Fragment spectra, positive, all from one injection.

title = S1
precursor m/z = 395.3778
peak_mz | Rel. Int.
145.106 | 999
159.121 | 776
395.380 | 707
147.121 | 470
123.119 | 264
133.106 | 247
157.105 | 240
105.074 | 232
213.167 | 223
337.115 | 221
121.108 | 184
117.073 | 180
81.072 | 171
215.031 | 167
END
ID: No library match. No confident formula. Fragments with one fitting formula: 123.119 C9H15+. Elutes at 468 s.

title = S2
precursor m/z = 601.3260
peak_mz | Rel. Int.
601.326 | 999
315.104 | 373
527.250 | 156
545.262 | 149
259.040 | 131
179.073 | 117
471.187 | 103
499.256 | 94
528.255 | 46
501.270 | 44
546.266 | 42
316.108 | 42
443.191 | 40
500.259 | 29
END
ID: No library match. Candidate ion formulas, none certain: C30H49O12+ (score 0.11, explains 98%). Precursor loses C4H8 to 545.262. Elutes at 492 s.

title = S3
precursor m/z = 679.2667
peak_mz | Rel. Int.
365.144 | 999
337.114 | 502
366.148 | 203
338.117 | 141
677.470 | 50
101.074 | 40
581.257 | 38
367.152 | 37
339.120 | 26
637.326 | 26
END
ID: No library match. Candidate ion formulas, none certain: C33H43O15+ (score 0.09, explains 82%). Elutes at 495 s.

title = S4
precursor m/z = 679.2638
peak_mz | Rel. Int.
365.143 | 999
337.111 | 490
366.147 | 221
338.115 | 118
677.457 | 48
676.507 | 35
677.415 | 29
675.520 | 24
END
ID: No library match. Candidate ion formulas, none certain: C33H43O15+ (score 0.22, explains 79%). Elutes at 517 s.

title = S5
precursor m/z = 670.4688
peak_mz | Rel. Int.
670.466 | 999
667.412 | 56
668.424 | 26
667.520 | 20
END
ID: Best ion formula, uncertain: C38H65NNaO7+. This ion alone may not settle the call. Elutes at 524 s.

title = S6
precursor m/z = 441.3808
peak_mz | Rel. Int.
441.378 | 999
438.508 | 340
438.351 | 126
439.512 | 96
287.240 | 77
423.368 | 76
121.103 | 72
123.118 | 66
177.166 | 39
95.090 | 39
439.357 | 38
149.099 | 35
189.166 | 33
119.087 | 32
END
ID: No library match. No confident formula. Precursor loses H2O to 423.368. Fragments with one fitting formula: 123.118 C9H15+, 121.103 C9H13+. Elutes at 533 s.

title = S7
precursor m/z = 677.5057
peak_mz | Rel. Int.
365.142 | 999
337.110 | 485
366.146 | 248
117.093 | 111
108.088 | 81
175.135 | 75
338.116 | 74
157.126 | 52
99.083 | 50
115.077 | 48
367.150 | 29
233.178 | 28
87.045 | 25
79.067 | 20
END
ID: Best ion formula, uncertain: C37H70N2NaO7+. This scan alone may not settle the call. Elutes at 540 s.

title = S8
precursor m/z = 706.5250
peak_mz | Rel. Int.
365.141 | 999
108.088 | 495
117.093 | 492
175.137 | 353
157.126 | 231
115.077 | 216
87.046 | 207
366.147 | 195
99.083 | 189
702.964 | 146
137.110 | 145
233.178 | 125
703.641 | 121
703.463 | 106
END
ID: Best ion formula, uncertain: C41H73NO6P+. This ion alone may not settle the call. Elutes at 551 s.

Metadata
Organism or sample type: Homo sapiens
Instrument: maXis
Preparation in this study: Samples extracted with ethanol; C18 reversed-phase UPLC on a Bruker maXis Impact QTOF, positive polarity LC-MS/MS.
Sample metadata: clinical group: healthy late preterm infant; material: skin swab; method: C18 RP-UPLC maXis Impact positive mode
